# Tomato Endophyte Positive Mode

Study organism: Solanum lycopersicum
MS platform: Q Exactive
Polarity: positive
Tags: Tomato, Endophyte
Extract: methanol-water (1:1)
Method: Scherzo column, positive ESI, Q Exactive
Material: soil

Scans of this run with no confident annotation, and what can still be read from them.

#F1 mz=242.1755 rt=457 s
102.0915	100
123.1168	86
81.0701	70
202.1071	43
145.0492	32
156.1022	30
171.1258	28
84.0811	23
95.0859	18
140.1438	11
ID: Candidate ion formulas, none certain: C13H24NO3+ (65% of fragment height). The first would be C13H23NO3 as [M+H]+. Assuming C13H24NO3+: fragment formulas: 156.1022 C8H14NO2+, 140.1438 C9H18N+, 123.1168 C9H15+, 102.0915 C5H12NO+, 95.0859 C7H11+, 84.0811 C5H10N+, 81.0701 C6H9+.

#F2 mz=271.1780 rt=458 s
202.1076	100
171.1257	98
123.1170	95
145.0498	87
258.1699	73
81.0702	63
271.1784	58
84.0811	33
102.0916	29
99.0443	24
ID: Best ion formula, uncertain: C12H23N4O3+. A better scan would help confirm this.
Annotated peaks: 81.0702 = C6H9+ (loss of C6H14N4O3); 84.0811 = C5H10N+ (loss of C7H13N3O3); 99.0443 = C5H7O2+ (loss of C7H16N4O); 102.0916 = C5H12NO+ (loss of C7H11N3O2); 123.1170 = C9H15+ (loss of C3H8N4O3); 271.1784 = precursor

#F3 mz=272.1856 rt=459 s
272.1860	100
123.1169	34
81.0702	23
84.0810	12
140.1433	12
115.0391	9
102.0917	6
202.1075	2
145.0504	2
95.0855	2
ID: Tentatively COC(=O)CCC(=O)OC1CC(C)(C)NC(C)(C)C1 or a related isomer (C14H25NO4, [M+H]+).
Annotated peaks: 81.0702 = C6H9+ (loss of C8H17NO4); 84.0810 = C5H10N+ (loss of C9H16O4); 95.0855 = C7H11+ (loss of C7H15NO4); 102.0917 = C5H12NO+ (loss of C9H14O3); 115.0391 = C5H7O3+ (loss of C9H19NO); 123.1169 = C9H15+ (loss of C5H11NO4); 140.1433 = C9H18N+ (loss of C5H8O4); 145.0504 = C6H9O4+ (loss of C8H17N); 202.1075 = C9H16NO4+ (loss of C5H10); 272.1860 = precursor
Ranked candidates for C14H25NO4 [M+H]+: COC(=O)CCC(=O)OC1CC(C)(C)NC(C)(C)C1 38%; CC1(C)CC(OC(=O)CCCC(=O)O)CC(C)(C)N1 37%; not listed 25%

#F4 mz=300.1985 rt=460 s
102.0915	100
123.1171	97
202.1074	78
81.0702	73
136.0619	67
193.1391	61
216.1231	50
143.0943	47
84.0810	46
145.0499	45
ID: Probably not a sample metabolite as such: magnesium adduct ion, MgC12H31NO4Na+.

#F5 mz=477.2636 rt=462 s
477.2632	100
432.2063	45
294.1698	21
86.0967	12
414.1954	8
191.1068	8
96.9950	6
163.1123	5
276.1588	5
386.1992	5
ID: Neutral losses: C2H7N to 432.2063, C3H9NO2 to 386.1992. Small ions: 163.1123 C11H15O+, 86.0967 C5H12N+. Possible markers: 86.0967 (leucine or isoleucine immonium).

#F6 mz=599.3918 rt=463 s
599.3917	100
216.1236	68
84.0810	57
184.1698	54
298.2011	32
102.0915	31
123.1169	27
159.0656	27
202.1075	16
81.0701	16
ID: Best ion formula, uncertain: C31H55N2O9+.
Annotated peaks: 81.0701 = C6H9+; 84.0810 = C5H10N+; 102.0915 = C5H12NO+; 123.1169 = C9H15+; 159.0656 = C7H11O4+; 184.1698 = C11H22NO+; 202.1075 = C9H16NO4+; 216.1236 = C10H18NO4+; 298.2011 = C16H28NO4+; 599.3917 = precursor

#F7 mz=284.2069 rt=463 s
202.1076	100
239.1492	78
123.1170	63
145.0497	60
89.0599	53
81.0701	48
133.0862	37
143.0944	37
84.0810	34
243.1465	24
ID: The ion is C12H30NO6+. Likely class: Organooxygen compounds. A better scan would help confirm this.
Annotated peaks: 81.0701 = C6H9+; 89.0599 = C4H9O2+ (loss of C8H21NO4); 123.1170 = C9H15+ (loss of C3H15NO6); 133.0862 = C6H13O3+ (loss of C6H17NO3); 145.0497 = C6H9O4+ (loss of C6H21NO2); 239.1492 = C10H23O6+ (loss of C2H7N)

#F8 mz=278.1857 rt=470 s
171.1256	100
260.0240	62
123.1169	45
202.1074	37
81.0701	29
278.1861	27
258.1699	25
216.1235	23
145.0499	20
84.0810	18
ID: Small ions: 123.1169 C9H15+, 84.0810 C5H10N+, 81.0701 C6H9+. Possible markers: 84.0810 (lysine or pipecolate immonium).

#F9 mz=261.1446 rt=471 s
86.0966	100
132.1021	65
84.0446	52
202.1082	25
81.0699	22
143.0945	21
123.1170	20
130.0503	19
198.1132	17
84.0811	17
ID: Likely gamma-Glutamylleucine, CC(C)CC(NC(=O)CCC(N)C(=O)O)C(=O)O or a close isomer (C11H20N2O5, [M+H]+).
Annotated peaks: 81.0699 = C6H9+ (loss of C5H12N2O5); 84.0446 = C4H6NO+ (loss of C7H15NO4); 84.0811 = C5H10N+ (loss of C6H11NO5); 86.0966 = C5H12N+ (loss of C6H9NO5); 123.1170 = C9H15+ (loss of C2H6N2O5); 130.0503 = C5H8NO3+ (loss of C6H13NO2); 132.1021 = C6H14NO2+ (loss of C5H7NO3); 198.1132 = C10H16NO3+ (loss of CH5NO2); 202.1082 = C9H16NO4+ (loss of C2H5NO)
Ranked candidates for C11H20N2O5 [M+H]+: gamma-Glutamylleucine, CC(C)CC(NC(=O)CCC(N)C(=O)O)C(=O)O 50%; gamma-Glu-Ile, CCC(C)C(NC(=O)CCC(N)C(=O)O)C(=O)O 14%; 2-[[(4S)-4-amino-4-carboxybutanoyl]amino]hexanoic acid, CCCCC(NC(=O)CCC(N)C(=O)O)C(=O)O 5%; not listed 31%

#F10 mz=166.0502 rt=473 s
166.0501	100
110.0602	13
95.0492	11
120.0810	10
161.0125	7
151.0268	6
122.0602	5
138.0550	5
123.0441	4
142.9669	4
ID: Tentatively Coixol, COc1ccc2nc(O)oc2c1 or a related isomer (C8H7NO3, [M+H]+).
Annotated peaks: 95.0492 = C6H7O+ (loss of C2HNO2); 110.0602 = C6H8NO+ (loss of C2O2); 122.0602 = C7H8NO+ (loss of CO2); 123.0441 = C7H7O2+ (loss of HNCO); 138.0550 = C7H8NO2+ (loss of CO); 151.0268 = C7H5NO3+•; 166.0501 = precursor
Ranked candidates for C8H7NO3 [M+H]+: Coixol, COc1ccc2nc(O)oc2c1 27%; 5-methoxy-3H-1,3-benzoxazol-2-one, COc1ccc2oc(=O)[nH]c2c1 12%; not listed 61%

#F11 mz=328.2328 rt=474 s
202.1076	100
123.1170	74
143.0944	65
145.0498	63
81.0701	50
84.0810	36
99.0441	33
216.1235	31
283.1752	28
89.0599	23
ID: Best ion formula, uncertain: C14H34NO7+. Likely class: Organooxygen compounds. A better scan would help confirm this.
Annotated peaks: 81.0701 = C6H9+; 89.0599 = C4H9O2+; 99.0441 = C5H7O2+; 123.1170 = C9H15+; 145.0498 = C6H9O4+ (loss of C8H25NO3); 283.1752 = C12H27O7+ (loss of C2H7N)

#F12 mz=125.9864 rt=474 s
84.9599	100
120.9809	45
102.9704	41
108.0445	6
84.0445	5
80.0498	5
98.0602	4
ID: Probably not a sample metabolite as such: calcium adduct ion, CaC3H4NO2+.

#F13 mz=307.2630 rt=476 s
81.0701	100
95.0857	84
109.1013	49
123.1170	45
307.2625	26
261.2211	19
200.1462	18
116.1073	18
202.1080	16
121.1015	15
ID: Ion C20H35O2+, likely [M+H]+ of C20H34O2; structure open. Likely class: Fatty Acyls.
Annotated peaks: 81.0701 = C6H9+; 95.0857 = C7H11+; 109.1013 = C8H13+ (loss of C12H22O2); 121.1015 = C9H13+ (loss of C11H22O2); 123.1170 = C9H15+ (loss of C11H20O2); 261.2211 = C18H29O+ (loss of C2H6O); 307.2625 = precursor

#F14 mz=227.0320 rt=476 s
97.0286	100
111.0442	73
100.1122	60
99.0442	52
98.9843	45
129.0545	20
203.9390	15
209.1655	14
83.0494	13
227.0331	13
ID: Neutral losses: H3PO4 to 129.0545. Small ions: 83.0494 C5H7O+.

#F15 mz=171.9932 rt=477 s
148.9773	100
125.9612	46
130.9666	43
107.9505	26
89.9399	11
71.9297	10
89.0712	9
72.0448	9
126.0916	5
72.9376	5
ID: Probably not a sample metabolite as such: iron adduct ion, FeC4H8N2O2+.

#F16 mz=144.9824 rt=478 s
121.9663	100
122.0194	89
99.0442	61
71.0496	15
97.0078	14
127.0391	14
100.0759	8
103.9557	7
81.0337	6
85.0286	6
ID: No confident match or formula.

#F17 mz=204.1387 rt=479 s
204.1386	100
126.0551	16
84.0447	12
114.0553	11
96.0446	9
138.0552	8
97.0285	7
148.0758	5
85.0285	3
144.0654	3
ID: Best ion formula, uncertain: C13H18NO+. May be an in-source fragment.

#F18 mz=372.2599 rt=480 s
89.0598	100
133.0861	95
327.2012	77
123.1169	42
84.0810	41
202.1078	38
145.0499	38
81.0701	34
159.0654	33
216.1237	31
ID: The ion is C16H38NO8+. Likely class: Organooxygen compounds. A better scan would help confirm this.
Annotated peaks: 81.0701 = C6H9+; 89.0598 = C4H9O2+; 123.1169 = C9H15+; 133.0861 = C6H13O3+; 145.0499 = C6H9O4+; 159.0654 = C7H11O4+; 202.1078 = C9H16NO4+ (loss of C7H22O4); 327.2012 = C14H31O8+ (loss of C2H7N)

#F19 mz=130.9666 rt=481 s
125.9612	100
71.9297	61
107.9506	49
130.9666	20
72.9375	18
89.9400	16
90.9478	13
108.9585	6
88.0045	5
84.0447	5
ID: Reads as inorganic or metal-containing ion.

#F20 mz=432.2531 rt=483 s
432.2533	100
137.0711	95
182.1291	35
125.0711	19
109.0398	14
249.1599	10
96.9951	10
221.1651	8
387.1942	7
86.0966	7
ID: Candidate ion formulas, none certain: C20H38N3O5S+ (94% of fragment height). Small ions: 109.0398 C5H5N2O+, 86.0966 C5H12N+.

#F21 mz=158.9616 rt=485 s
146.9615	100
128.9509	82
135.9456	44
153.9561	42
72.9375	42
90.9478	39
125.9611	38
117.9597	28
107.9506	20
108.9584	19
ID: Reads as inorganic or metal-containing ion.

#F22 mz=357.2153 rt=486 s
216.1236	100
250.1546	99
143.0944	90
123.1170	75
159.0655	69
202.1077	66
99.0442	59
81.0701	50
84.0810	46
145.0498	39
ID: Small ions: 123.1170 C9H15+, 84.0810 C5H10N+, 81.0701 C6H9+. Possible markers: 84.0810 (lysine or pipecolate immonium).

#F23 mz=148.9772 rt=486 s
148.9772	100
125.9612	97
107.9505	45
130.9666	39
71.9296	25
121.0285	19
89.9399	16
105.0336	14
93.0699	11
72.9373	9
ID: Probably not a sample metabolite as such: iron adduct ion, FeC2H7NO3+.

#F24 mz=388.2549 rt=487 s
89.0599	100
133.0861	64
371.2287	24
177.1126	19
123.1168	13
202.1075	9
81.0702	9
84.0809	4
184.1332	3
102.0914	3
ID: Likely Octaethylene glycol, OCCOCCOCCOCCOCCOCCOCCOCCO (C16H34O9, [M+NH4]+). Likely class: Organooxygen compounds.
Annotated peaks: 81.0702 = C6H9+; 89.0599 = C4H9O2+ (piece *CCOCCO); 123.1168 = C9H15+; 133.0861 = C6H13O3+ (piece *CCOCCOCCO); 177.1126 = C8H17O4+ (piece *CCOCCOCCOCCO); 202.1075 = C9H16NO4+ (loss of C7H22O5); 371.2287 = C16H35O9+ (loss of NH3)
Ranked candidates for C16H34O9 [M+NH4]+: Octaethylene glycol, OCCOCCOCCOCCOCCOCCOCCOCCO 89%; not listed 11%

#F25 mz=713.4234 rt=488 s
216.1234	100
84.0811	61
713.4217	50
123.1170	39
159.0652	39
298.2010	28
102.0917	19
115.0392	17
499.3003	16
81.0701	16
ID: Best ion formula, uncertain: C36H61N2O12+.
Annotated peaks: 81.0701 = C6H9+; 84.0811 = C5H10N+; 102.0917 = C5H12NO+; 115.0392 = C5H7O3+; 123.1170 = C9H15+; 159.0652 = C7H11O4+; 216.1234 = C10H18NO4+; 298.2010 = C16H28NO4+; 499.3003 = C25H43N2O8+; 713.4217 = precursor

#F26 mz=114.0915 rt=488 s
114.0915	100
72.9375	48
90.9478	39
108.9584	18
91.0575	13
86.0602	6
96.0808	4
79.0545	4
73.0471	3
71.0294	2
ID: Best ion formula, uncertain: C6H12NO+. Much of the strong signal is not assigned to this ion.

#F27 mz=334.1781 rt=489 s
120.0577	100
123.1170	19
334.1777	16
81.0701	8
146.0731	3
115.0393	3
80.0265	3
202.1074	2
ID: Ion C16H29ClNO4+, likely [M+H]+ of C16H28ClNO4; structure open.
Annotated peaks: 81.0701 = C6H9+; 120.0577 = C5H11ClN+; 123.1170 = C9H15+; 334.1777 = precursor
Ranked candidates for C16H28ClNO4 [M+H]+: CC1(C)CC(OC(=O)CCCC(=O)O)CC(C)(C)N1CCCl (in silico) 14%; not listed 86%

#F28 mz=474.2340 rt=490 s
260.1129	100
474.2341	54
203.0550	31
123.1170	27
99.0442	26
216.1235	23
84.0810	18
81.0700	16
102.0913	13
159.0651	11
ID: Best ion formula, uncertain: C22H36NO10+.
Annotated peaks: 81.0700 = C6H9+; 84.0810 = C5H10N+; 99.0442 = C5H7O2+; 102.0913 = C5H12NO+; 123.1170 = C9H15+; 159.0651 = C7H11O4+; 203.0550 = C8H11O6+; 216.1235 = C10H18NO4+; 260.1129 = C11H18NO6+; 474.2341 = precursor

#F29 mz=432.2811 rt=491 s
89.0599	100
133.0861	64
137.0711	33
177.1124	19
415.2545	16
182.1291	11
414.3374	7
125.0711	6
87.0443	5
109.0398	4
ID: Likely Nonaethylene glycol, OCCOCCOCCOCCOCCOCCOCCOCCOCCO (C18H38O10, [M+NH4]+).
Annotated peaks: 87.0443 = C4H7O2+; 89.0599 = C4H9O2+ (piece *CCOCCO); 133.0861 = C6H13O3+ (piece *CCOCCOCCO); 177.1124 = C8H17O4+ (piece *CCOCCOCCOCCO); 415.2545 = C18H39O10+ (loss of NH3)
Ranked candidates for C18H38O10 [M+NH4]+: Nonaethylene glycol, OCCOCCOCCOCCOCCOCCOCCOCCOCCO 85%; not listed 15%

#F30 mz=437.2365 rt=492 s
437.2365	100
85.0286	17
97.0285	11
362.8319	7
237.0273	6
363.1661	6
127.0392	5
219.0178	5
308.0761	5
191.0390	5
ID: Small ions: 85.0286 C4H5O2+.

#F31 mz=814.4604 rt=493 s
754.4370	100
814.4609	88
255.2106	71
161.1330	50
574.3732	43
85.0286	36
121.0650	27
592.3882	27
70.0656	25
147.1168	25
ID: Ion C41H68NO15+, likely [M+H]+ of C41H67NO15; structure open. Likely class: Steroids and steroid derivatives.
Annotated peaks: 70.0656 = C4H8N+; 85.0286 = C4H5O2+; 121.0650 = C8H9O+; 147.1168 = C11H15+; 161.1330 = C12H17+; 255.2106 = C19H27+; 574.3732 = C33H52NO7+; 592.3882 = C33H54NO8+; 754.4370 = C39H64NO13+ (loss of C2H4O2); 814.4609 = precursor

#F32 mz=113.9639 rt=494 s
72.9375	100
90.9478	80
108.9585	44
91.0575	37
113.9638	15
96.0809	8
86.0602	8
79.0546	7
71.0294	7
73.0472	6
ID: Probably not a sample metabolite as such: iron adduct ion, FeC2H4NO+.

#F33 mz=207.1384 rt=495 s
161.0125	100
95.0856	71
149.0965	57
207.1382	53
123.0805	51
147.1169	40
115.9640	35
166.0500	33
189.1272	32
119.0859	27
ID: The ion is C13H19O2+.
Annotated peaks: 95.0856 = C7H11+ (loss of C6H8O2); 119.0859 = C9H11+ (loss of C4H8O2); 123.0805 = C8H11O+ (loss of C5H8O); 147.1169 = C11H15+ (loss of C2H4O2); 149.0965 = C10H13O+ (loss of C3H6O); 189.1272 = C13H17O+ (loss of H2O); 207.1382 = precursor

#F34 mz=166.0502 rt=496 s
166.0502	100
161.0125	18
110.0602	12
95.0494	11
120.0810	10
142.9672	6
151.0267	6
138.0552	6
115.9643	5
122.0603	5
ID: The ion is C8H8NO3+.
